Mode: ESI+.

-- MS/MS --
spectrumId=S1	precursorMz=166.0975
124.087; 100% <C6H10N3+>
166.097; 38% <precursor>
125.082; 11%
83.061; 9% <C4H7N2+>
125.071; 8% <C6H9N2O+>
107.060; 6% <C6H7N2+>
148.087; 5% <C8H10N3+>
123.075; 5%
125.090; 4%
Assignment: Likely formula C8H11N3O ([M+H]+, ion C8H12N3O+). Estimated probability 0.89. Observed at 12.0 min.
Structure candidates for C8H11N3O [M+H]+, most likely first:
9% N-(2,5-dimethylpyrimidin-4-yl)acetamide, CC(=O)Nc1nc(C)ncc1C (in silico)
4% CC(=O)Nc1cnc(C)nc1C (in silico)
4% CC(=O)Nc1nc(C)cnc1C (in silico)
83% none of these

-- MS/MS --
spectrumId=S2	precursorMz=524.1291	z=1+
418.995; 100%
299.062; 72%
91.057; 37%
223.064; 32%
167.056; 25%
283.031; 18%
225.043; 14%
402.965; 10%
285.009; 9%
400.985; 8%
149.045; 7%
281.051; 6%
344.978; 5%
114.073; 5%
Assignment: Reads as siloxane background ion. Estimated probability 0.95. Observed at 11.7 min.

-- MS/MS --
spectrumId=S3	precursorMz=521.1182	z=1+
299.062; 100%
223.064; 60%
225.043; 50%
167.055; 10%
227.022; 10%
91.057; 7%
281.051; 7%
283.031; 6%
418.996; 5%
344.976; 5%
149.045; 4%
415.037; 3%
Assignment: Reads as siloxane background ion. Estimated probability 0.95. Observed at 11.8 min.

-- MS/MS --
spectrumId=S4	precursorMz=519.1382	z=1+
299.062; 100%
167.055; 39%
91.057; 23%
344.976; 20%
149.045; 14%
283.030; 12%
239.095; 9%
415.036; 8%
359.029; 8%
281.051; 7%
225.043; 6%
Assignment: Reads as siloxane background ion. Estimated probability 0.95. Observed at 12.0 min.

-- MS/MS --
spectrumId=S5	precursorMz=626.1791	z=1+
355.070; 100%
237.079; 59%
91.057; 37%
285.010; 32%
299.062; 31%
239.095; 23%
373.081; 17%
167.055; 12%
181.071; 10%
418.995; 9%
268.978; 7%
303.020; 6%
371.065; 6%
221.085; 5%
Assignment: Reads as siloxane background ion. Estimated probability 0.95. Observed at 12.2 min.

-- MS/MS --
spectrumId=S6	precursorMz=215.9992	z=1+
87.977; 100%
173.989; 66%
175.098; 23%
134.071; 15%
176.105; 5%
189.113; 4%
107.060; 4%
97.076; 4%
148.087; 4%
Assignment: Precursor loses C2H2O to 173.989. Observed at 12.2 min.

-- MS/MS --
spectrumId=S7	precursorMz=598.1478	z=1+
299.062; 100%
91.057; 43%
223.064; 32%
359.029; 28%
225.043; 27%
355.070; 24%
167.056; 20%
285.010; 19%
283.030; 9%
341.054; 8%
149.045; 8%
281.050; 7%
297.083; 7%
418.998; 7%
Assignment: Reads as siloxane background ion. Estimated probability 0.95. Observed at 12.2 min.

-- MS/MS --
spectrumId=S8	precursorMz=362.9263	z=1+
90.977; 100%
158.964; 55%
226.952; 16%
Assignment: Likely salt cluster ion: C5H5O10Na6+. Estimated probability 0.94. Observed at 12.3 min.

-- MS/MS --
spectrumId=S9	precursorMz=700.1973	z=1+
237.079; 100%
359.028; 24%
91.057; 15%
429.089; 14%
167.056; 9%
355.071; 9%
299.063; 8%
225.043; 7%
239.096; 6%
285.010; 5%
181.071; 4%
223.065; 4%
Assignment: Reads as siloxane background ion. Estimated probability 0.95. Observed at 12.4 min.

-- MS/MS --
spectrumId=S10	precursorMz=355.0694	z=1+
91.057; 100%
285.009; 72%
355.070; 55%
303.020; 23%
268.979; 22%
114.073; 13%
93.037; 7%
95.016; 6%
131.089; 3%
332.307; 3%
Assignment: Reads as siloxane background ion. Estimated probability 0.95. Observed at 12.0 min.

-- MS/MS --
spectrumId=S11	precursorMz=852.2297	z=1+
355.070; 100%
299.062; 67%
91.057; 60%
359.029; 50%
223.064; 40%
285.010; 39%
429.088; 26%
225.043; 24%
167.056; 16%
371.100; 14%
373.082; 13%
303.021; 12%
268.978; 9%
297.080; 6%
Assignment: Reads as siloxane background ion. Estimated probability 0.95. Observed at 12.1 min.

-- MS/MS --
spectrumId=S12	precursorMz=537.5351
282.279; 100% <C18H36NO+>
281.295; 27% <C18H37N2+>
299.062; 24%
299.306; 20% <C18H39N2O+>
223.064; 18%
225.043; 11%
537.535; 5% <precursor>
Assignment: [M+H]+ of C34H68N2O2; probably N-[2-(hexadecanoylamino)ethyl]hexadecanamide, CCCCCCCCCCCCCCCC(=O)NCCNC(=O)CCCCCCCCCCCCCCC or a near isomer. Estimated probability 0.71. Observed at 11.8 min.
Structure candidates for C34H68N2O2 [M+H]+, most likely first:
71% N-[2-(hexadecanoylamino)ethyl]hexadecanamide, CCCCCCCCCCCCCCCC(=O)NCCNC(=O)CCCCCCCCCCCCCCC
4% 2-hexyl-N-[2-(2-hexyldecanoylamino)ethyl]decanamide, CCCCCCCCC(CCCCCC)C(=O)NCCNC(=O)C(CCCCCC)CCCCCCCC
25% none of these

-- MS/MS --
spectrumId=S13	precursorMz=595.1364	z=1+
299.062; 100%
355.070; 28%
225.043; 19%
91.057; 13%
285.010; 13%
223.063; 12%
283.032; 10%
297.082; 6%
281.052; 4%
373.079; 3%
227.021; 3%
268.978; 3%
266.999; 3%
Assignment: Reads as siloxane background ion. Estimated probability 0.95. Observed at 12.4 min.

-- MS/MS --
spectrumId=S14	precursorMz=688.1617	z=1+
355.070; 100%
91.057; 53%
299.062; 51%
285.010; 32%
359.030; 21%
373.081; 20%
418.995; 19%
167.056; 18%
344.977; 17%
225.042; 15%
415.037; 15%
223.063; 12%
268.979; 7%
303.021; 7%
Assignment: Reads as siloxane background ion. Estimated probability 0.95. Observed at 11.9 min.

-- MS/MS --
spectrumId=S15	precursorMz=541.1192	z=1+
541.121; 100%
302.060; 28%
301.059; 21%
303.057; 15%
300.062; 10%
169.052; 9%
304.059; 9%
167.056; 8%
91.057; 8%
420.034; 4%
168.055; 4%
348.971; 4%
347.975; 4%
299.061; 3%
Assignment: By mass alone: 168.055 C10H6N3+. Observed at 12.0 min.

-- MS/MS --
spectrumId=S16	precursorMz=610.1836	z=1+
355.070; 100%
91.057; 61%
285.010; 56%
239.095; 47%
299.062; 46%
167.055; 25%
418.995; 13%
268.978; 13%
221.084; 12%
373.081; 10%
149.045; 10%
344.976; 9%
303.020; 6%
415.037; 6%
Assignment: Reads as siloxane background ion. Estimated probability 0.95. Observed at 12.0 min.

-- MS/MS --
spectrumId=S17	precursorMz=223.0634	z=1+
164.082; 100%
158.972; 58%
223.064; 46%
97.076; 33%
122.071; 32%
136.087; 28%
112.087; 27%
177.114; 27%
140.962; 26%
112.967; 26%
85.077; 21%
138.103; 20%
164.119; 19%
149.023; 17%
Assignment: By mass alone: 122.071 C6H8N3+, 97.076 C5H9N2+, 85.077 C4H9N2+. Observed at 11.8 min.

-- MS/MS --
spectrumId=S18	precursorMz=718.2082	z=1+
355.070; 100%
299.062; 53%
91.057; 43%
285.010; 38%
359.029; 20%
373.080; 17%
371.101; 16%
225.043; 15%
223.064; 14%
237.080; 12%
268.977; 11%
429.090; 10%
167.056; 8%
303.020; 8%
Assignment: Reads as siloxane background ion. Estimated probability 0.95. Observed at 11.7 min.

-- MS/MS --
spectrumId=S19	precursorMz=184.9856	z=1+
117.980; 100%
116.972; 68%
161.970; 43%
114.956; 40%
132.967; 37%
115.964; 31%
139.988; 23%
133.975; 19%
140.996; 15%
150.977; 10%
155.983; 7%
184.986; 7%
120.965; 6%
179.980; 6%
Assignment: Reads as inorganic or metal-containing ion. Estimated probability 0.80. Observed at 11.9 min.

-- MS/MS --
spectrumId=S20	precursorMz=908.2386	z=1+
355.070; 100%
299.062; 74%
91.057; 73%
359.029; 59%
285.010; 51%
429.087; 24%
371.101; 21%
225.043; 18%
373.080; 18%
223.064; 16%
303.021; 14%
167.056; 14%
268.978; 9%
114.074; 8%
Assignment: Reads as siloxane background ion. Estimated probability 0.95. Observed at 11.7 min.

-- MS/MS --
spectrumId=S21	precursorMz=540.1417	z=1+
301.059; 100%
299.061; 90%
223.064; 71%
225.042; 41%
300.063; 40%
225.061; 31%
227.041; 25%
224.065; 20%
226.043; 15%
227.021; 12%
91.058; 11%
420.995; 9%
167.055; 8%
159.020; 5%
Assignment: Reads as siloxane background ion. Estimated probability 0.95. Observed at 11.9 min.

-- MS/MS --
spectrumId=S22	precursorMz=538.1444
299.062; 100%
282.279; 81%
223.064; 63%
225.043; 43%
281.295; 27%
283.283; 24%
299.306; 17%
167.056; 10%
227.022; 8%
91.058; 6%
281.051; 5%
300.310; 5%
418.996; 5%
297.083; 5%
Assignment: Reads as siloxane background ion. Estimated probability 0.95. Observed at 11.9 min.

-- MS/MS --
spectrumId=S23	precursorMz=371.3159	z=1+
147.065; 100% <C6H11O4+>
129.055; 82% <C6H9O3+>
111.044; 55% <C6H7O2+>
101.060; 52% <C5H9O2+>
91.058; 12%
285.010; 10%
355.070; 7%
83.049; 5% <C5H7O+>
149.069; 3%
218.823; 3%
Assignment: Likely Di(2-ethylhexyl) adipate, CCCCC(CC)COC(=O)CCCCC(=O)OCC(CC)CCCC (C22H42O4, [M+H]+). Estimated probability 0.75. Observed at 11.9 min.
Structure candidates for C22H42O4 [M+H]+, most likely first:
75% Di(2-ethylhexyl) adipate, CCCCC(CC)COC(=O)CCCCC(=O)OCC(CC)CCCC
7% Dioctyl adipate, CCCCCCCCOC(=O)CCCCC(=O)OCCCCCCCC
18% none of these

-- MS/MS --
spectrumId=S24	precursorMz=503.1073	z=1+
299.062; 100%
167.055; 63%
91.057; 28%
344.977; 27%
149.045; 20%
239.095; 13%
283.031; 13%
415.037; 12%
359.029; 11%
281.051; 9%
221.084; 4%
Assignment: Reads as siloxane background ion. Estimated probability 0.95. Observed at 12.0 min.

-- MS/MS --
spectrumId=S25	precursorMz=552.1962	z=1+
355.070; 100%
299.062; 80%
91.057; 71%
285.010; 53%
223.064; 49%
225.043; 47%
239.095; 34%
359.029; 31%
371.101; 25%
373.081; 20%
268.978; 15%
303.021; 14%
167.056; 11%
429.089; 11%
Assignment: Reads as siloxane background ion. Estimated probability 0.95. Observed at 12.3 min.

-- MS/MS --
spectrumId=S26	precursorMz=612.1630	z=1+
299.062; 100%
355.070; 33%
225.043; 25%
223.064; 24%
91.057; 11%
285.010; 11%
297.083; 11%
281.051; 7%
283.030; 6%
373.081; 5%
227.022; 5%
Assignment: Reads as siloxane background ion. Estimated probability 0.95. Observed at 12.3 min.

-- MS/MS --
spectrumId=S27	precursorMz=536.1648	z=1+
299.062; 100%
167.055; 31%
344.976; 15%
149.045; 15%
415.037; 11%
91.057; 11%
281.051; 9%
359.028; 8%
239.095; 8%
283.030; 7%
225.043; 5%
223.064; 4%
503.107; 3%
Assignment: Reads as siloxane background ion. Estimated probability 0.95. Observed at 12.0 min.

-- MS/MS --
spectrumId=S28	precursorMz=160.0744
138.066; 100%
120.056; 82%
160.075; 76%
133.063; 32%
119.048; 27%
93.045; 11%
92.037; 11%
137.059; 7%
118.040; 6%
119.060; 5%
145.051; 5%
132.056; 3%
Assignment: Precursor loses HCN to 133.063. By mass alone: 120.056 C6H6N3+, 119.060 C7H7N2+, 118.040 C6H4N3+, 93.045 C5H5N2+. Observed at 11.7 min.

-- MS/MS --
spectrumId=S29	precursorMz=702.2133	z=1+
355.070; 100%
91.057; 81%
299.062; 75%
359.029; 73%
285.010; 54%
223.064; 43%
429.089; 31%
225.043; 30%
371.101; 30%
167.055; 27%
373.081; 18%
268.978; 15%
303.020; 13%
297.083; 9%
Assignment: Reads as siloxane background ion. Estimated probability 0.95. Observed at 12.0 min.

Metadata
Source given for the study: environmental samples
Instrument: Q Exactive
Extract: solid phase extraction (PPL), methanol
Setting: oxycline
Material: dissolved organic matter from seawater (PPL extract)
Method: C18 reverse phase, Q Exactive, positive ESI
Study: Lab ETNP 2017 and 2018
